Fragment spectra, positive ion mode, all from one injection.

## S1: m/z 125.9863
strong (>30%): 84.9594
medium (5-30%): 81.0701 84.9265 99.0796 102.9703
Reads as inorganic or metal-containing ion. Estimated probability 0.65. RT 2.9 min.

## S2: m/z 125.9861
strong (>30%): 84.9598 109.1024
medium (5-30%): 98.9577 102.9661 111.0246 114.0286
Probably not a sample metabolite as such: calcium adduct ion, CaC3H4NO2+. Estimated probability 0.79. RT 3.0 min.

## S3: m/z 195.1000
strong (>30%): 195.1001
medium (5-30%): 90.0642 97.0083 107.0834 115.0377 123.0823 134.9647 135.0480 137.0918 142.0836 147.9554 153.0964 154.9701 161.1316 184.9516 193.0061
Ion formula probably C9H16NaO3+. A better scan would help confirm this. RT 3.2 min.

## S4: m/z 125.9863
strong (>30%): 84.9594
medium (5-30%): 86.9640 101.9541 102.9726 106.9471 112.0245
Probably not a sample metabolite as such: calcium adduct ion, CaC3H4NO2+. Estimated probability 0.58. RT 3.3 min.

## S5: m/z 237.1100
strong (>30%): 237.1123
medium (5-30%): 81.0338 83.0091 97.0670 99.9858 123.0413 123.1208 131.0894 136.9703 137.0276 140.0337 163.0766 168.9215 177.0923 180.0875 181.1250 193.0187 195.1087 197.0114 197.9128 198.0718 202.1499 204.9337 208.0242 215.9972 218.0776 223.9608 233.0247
Small ions: 81.0338 C5H5O+. RT 3.3 min.

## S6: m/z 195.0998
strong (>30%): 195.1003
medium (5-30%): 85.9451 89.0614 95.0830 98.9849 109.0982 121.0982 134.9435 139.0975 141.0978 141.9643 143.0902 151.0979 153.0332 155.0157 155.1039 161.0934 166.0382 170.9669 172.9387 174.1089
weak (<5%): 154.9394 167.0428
Ion formula probably C9H16NaO3+. A better scan would help confirm this. RT 3.4 min.

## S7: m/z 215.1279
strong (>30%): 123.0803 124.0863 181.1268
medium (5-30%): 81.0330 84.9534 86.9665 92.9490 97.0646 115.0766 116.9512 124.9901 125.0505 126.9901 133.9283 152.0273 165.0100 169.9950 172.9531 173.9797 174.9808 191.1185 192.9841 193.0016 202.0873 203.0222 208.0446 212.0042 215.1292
Ion formula probably C11H19O4+. Much of the strong signal is not assigned to this ion. RT 3.5 min.

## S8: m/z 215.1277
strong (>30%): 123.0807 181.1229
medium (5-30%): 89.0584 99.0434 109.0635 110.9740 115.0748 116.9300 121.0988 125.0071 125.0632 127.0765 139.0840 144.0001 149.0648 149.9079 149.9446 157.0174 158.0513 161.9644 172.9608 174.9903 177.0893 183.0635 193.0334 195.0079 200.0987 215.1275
Ion formula probably C11H19O4+. RT 3.5 min.

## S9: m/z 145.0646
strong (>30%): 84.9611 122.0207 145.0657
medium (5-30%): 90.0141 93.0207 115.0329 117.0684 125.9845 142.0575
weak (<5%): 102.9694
Ion formula probably C10H9O+. Much of the strong signal is not assigned to this ion. RT 3.5 min.

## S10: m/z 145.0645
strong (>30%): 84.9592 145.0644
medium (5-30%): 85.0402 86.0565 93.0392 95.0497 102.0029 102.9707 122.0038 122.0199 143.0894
Small ions: 95.0497 C6H7O+. RT 3.6 min.

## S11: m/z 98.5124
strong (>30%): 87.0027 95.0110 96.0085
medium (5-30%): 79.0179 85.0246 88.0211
No confident match or formula. RT 3.7 min.

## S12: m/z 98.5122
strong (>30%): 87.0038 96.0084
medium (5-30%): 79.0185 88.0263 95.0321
Not annotated. RT 3.8 min.

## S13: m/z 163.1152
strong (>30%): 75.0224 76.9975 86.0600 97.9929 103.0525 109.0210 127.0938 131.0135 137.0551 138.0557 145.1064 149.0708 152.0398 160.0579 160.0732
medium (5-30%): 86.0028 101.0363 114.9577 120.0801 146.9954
Neutral losses: 2 H2O to 127.0938. RT 3.8 min.

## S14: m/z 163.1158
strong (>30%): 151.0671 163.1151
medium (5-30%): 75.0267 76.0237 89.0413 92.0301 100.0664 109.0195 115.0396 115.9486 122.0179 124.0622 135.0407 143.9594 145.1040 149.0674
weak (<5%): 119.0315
Ion formula probably C8H19OS+. A better scan would help confirm this. RT 3.8 min.

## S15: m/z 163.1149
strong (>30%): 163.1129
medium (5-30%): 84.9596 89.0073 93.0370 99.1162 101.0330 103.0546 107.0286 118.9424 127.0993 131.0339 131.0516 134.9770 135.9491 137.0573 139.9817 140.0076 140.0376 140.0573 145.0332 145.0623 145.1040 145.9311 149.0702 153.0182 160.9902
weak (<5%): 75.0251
Neutral losses: H2O to 145.1040. Small ions: 99.1162 C7H15+. RT 3.9 min.

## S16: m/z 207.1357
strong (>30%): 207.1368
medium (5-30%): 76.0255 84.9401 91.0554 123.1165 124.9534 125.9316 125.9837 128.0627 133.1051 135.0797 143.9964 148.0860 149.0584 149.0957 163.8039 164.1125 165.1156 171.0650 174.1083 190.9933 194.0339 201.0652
Small ions: 148.0860 C8H10N3+, 123.1165 C9H15+. RT 4.0 min.

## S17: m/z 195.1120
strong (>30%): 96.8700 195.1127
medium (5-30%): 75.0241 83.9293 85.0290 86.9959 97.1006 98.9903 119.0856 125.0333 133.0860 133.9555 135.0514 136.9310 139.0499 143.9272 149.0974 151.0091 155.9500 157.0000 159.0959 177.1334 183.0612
Neutral losses: C4H8 to 139.0499. Small ions: 139.0499 C6H7N2O2+, 133.0860 C6H13O3+, 119.0856 C9H11+, 97.1006 C7H13+, 85.0290 C4H5O2+. Commonly read as 133.0860 (polyethylene glycol unit), though other structures fit. RT 4.0 min.

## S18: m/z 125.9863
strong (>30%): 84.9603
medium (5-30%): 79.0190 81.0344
Probably not a sample metabolite as such: calcium adduct ion, CaC3H4NO2+. A better scan would help confirm this. Estimated probability 0.88. RT 4.1 min.

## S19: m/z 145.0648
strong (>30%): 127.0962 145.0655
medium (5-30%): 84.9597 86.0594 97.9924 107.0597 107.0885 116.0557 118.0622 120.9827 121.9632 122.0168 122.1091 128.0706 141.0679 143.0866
No confident match or formula. RT 4.1 min.

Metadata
Acquired on: maXis 4G
Run type: blank
Dataset: Nobel twin study blood plasma
